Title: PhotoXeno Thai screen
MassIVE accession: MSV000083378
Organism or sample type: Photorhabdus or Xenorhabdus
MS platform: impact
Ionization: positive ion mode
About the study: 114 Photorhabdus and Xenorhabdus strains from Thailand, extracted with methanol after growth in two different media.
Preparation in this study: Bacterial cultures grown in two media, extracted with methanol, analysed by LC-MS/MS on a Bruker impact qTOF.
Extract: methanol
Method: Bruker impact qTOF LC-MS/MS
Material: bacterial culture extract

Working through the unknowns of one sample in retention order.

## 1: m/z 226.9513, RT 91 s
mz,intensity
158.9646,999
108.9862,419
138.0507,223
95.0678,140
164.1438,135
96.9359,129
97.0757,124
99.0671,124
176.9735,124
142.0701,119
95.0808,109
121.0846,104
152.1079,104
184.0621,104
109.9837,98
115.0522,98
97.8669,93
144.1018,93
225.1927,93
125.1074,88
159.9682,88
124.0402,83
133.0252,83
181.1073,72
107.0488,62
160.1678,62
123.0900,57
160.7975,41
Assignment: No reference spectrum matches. No confident formula.

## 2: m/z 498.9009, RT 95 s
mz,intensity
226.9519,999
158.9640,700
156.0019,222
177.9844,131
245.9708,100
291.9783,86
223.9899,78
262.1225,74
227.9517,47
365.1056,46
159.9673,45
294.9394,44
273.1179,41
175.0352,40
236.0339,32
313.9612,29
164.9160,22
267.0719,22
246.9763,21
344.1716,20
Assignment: Likely inorganic or metal-containing ion. A better scan would help confirm this. Estimated probability 0.56.

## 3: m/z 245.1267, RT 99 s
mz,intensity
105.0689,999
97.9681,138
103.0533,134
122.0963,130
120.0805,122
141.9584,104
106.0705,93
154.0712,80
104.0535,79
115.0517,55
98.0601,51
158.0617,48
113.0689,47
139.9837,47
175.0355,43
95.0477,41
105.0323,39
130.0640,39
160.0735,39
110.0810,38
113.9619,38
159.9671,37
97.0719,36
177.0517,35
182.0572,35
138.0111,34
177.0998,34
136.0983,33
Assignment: Tentative composition C14H17N2O2+. Estimated probability 0.66.
Peaks: 95.0477: C6H7O+; 98.0601: C5H8NO+; 103.0533: C8H7+; 105.0689: C8H9+; 113.0689: C5H9N2O+; 115.0517: C9H7+; 120.0805: C8H10N+; 122.0963: C8H12N+
